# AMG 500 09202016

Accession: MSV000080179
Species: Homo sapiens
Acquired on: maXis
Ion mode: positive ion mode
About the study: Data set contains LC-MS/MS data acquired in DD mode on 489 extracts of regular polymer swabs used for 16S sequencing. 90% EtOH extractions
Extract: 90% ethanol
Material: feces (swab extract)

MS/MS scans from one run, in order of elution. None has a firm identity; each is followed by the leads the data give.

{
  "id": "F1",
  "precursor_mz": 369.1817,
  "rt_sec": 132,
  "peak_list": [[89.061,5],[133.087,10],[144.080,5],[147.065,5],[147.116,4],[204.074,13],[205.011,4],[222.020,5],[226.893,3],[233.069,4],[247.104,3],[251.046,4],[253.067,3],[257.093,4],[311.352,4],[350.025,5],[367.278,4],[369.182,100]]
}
Ion formula probably C21H25N2O4+.

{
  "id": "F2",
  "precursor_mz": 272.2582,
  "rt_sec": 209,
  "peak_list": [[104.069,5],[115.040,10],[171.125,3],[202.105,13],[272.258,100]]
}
C16H34NO2+; most likely C16H33NO2 as [M+H]+. No structure assigned.

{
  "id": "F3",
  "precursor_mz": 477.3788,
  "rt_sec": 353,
  "peak_list": [[89.061,1],[93.067,1],[95.088,1],[133.085,3],[173.138,1],[233.064,2],[239.149,2],[254.253,2],[283.264,100,"C18H35O2+"],[284.265,18],[311.295,8,"C20H39O2+"],[312.306,2],[349.181,2],[474.314,23],[474.813,7],[475.282,2],[475.326,2],[475.464,2]]
}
Ion formula probably C26H53O7+. Another ion of the same compound would help confirm this. (p = 0.64)

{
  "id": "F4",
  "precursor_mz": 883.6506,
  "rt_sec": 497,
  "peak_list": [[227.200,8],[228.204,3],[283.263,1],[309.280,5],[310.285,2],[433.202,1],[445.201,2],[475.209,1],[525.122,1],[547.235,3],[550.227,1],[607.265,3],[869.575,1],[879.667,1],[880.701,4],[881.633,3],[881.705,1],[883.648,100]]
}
No formula scored well. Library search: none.
